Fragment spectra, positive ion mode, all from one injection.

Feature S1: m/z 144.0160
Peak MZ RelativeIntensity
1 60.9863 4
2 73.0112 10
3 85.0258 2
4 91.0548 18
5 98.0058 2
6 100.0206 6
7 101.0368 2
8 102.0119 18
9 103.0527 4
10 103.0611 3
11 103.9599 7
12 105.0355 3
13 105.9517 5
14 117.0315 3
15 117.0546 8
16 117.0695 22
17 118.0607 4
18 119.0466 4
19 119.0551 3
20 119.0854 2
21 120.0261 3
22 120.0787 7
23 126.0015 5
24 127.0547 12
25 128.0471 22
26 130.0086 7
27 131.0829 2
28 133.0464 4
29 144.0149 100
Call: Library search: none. Formula: undetermined. Elutes at 165 s.

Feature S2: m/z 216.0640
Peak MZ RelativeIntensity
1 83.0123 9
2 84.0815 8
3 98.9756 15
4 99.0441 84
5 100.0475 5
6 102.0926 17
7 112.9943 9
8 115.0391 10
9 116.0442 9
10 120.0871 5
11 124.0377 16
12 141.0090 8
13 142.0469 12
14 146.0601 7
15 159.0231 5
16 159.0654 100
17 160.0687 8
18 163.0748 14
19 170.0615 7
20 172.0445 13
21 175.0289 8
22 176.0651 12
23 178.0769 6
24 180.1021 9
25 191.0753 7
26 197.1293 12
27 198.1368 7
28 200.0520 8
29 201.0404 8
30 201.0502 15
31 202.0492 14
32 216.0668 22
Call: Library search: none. Formula: undetermined. Low-mass fragments fit 115.0391 C5H7O3+, 83.0123 C4H3O2+. Elutes at 167 s.

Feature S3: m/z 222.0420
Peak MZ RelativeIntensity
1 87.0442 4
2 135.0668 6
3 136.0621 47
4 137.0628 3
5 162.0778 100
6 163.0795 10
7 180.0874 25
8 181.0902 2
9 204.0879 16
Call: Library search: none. Formula: undetermined. Elutes at 169 s.

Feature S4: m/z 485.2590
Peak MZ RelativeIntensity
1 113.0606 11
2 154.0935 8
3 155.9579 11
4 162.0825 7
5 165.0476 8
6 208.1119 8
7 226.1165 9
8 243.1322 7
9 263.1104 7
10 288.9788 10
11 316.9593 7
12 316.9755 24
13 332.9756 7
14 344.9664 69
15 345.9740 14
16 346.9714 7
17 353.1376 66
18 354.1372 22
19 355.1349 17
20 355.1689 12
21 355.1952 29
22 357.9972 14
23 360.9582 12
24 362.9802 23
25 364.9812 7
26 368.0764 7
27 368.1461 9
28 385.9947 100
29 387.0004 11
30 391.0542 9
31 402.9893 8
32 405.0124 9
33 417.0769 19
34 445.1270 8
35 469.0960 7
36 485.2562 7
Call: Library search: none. Formula: undetermined. Low-mass fragments fit 113.0606 C6H9O2+. Elutes at 171 s.

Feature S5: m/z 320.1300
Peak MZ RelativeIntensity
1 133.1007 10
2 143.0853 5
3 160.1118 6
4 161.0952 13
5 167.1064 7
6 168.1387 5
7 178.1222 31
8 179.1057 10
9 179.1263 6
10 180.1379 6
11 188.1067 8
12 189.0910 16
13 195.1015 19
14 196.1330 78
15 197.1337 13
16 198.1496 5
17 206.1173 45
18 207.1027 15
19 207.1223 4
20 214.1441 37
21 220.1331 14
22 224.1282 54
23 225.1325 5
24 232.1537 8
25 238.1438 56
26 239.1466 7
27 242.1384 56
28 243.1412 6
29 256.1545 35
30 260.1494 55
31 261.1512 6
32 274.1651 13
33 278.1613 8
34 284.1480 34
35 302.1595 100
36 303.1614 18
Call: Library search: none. Formula: undetermined. Low-mass fragments fit 160.1118 C11H14N+, 143.0853 C11H11+, 133.1007 C10H13+. Elutes at 172 s.

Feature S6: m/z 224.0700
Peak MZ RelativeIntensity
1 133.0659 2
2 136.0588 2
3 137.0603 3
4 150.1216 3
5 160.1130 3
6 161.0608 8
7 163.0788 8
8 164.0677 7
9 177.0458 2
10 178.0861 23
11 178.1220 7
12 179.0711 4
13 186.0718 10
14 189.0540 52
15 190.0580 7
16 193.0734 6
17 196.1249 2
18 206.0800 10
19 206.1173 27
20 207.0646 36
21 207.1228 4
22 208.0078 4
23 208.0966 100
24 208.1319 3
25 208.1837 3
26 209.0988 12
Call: Likely inorganic or metal-containing ion. A better scan would help confirm this. Elutes at 172 s.

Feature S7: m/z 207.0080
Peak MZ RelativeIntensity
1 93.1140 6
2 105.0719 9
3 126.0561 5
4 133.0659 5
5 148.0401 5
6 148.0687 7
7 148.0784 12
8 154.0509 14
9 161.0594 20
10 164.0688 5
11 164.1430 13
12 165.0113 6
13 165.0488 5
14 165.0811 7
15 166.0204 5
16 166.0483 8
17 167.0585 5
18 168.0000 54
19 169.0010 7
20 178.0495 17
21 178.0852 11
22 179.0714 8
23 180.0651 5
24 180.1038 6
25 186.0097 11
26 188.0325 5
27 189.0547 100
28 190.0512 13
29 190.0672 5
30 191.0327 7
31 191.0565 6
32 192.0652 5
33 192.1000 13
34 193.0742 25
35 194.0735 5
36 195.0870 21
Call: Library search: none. Formula: undetermined. Elutes at 173 s.

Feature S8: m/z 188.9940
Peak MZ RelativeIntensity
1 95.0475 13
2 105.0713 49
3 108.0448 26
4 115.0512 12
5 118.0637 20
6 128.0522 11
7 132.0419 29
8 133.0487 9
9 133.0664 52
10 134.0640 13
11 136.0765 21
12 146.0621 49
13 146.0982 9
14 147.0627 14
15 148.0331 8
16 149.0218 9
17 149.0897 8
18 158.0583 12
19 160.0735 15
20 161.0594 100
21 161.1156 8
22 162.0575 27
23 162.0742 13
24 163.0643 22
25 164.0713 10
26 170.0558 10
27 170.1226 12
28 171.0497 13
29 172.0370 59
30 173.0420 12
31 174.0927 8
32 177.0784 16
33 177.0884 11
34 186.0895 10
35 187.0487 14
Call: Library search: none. Formula: undetermined. Elutes at 174 s.

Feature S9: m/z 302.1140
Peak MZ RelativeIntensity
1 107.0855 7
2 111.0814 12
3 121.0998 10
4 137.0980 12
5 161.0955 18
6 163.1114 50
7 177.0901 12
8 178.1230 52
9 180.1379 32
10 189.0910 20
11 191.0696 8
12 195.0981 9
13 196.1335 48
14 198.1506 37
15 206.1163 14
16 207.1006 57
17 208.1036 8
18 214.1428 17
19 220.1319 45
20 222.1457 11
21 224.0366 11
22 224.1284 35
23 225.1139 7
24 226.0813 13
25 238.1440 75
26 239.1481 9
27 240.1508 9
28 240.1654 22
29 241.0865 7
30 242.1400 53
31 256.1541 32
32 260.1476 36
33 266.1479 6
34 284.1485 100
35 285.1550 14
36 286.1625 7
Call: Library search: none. Formula: undetermined. Precursor loses C2H8NO4P to 161.0955. Low-mass fragments fit 111.0814 C7H11O+, 107.0855 C8H11+. Elutes at 176 s.

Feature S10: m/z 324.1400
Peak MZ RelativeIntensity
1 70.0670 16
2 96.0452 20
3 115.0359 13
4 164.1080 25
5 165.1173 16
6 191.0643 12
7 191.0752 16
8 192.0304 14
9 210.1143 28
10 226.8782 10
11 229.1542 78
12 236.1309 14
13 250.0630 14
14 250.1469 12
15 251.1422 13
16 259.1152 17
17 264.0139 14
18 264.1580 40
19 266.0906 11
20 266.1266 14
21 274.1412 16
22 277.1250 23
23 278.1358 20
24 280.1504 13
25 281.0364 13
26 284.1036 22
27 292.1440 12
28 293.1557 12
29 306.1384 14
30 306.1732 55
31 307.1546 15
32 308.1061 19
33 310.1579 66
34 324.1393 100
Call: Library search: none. Formula: undetermined. Precursor loses CO2 to 280.1504. Low-mass fragments fit 164.1080 C10H14NO+, 96.0452 C5H6NO+. Elutes at 177 s.

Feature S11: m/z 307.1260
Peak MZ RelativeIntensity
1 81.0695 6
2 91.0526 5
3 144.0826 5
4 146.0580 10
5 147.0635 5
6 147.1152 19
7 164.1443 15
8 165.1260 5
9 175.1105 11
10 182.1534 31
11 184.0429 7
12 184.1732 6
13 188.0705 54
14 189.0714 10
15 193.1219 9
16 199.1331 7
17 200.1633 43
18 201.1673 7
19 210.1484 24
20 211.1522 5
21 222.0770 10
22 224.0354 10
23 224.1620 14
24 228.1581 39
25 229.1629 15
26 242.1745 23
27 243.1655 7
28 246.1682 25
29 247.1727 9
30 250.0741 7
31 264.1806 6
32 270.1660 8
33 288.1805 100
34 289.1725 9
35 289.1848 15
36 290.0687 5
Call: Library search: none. Formula: undetermined. Low-mass fragments fit 81.0695 C6H9+. Elutes at 178 s.

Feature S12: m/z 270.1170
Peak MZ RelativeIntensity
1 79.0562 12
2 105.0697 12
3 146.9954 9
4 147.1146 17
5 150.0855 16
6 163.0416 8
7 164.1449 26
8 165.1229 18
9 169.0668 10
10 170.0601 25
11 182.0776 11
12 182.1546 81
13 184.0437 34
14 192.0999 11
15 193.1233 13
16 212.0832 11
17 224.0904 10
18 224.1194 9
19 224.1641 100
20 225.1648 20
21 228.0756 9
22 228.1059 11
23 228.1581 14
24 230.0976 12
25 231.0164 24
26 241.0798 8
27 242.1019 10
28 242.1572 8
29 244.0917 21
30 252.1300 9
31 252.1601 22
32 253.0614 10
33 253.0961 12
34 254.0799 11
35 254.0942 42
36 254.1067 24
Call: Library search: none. Formula: undetermined. Precursor loses C2H2O to 228.1059. Low-mass fragments fit 105.0697 C8H9+. Elutes at 178 s.

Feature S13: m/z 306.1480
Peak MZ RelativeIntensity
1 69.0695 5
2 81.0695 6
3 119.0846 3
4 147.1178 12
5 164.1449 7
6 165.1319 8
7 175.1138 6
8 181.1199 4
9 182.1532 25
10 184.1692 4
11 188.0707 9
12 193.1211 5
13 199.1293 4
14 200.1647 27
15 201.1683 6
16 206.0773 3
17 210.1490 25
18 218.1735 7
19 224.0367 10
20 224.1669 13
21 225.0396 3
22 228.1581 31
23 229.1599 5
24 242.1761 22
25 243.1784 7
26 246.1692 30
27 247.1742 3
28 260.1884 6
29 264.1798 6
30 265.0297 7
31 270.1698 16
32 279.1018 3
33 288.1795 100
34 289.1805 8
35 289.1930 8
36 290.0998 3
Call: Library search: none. Formula: undetermined. Low-mass fragments fit 147.1178 C11H15+, 81.0695 C6H9+. Elutes at 179 s.

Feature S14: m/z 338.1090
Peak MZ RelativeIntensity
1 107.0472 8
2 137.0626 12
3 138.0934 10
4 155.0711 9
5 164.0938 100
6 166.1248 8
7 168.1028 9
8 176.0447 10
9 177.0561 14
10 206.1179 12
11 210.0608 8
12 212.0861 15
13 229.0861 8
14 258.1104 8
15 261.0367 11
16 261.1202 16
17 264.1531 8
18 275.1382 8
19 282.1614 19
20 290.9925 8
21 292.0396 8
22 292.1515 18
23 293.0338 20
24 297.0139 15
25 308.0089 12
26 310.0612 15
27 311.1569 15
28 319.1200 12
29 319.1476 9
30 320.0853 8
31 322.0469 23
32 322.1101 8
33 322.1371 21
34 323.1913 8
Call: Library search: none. Formula: undetermined. Elutes at 179 s.

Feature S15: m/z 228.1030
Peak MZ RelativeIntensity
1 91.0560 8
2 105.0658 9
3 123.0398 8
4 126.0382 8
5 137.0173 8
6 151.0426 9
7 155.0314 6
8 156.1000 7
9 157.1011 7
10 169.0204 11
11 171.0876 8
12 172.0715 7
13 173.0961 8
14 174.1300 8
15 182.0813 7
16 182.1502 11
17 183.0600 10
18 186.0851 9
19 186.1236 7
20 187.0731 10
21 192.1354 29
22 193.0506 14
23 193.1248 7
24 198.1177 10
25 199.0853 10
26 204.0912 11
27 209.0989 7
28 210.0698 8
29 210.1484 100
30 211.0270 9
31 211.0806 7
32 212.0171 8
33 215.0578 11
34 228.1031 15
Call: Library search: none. Formula: undetermined. Low-mass fragments fit 157.1011 C12H13+, 105.0658 C3H9N2O2+. Elutes at 179 s.

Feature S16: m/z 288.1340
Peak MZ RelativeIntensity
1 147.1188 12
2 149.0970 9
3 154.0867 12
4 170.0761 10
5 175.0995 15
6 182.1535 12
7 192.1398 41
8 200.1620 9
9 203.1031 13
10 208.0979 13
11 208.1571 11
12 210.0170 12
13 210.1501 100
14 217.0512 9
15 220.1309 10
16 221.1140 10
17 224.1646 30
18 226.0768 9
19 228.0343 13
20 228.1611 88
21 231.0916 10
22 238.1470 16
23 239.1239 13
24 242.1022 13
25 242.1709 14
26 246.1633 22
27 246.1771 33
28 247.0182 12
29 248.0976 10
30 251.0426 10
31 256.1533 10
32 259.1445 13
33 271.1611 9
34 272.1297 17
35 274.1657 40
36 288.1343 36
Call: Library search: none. Formula: undetermined. Low-mass fragments fit 154.0867 C8H12NO2+, 149.0970 C10H13O+. Elutes at 179 s.

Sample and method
Source: Lecanicillium psalliotae
Acquired on: Xevo TQ MS
Study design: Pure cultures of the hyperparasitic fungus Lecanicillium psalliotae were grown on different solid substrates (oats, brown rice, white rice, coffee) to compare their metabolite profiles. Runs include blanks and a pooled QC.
Strain: H35
Medium: brown rice
Dataset: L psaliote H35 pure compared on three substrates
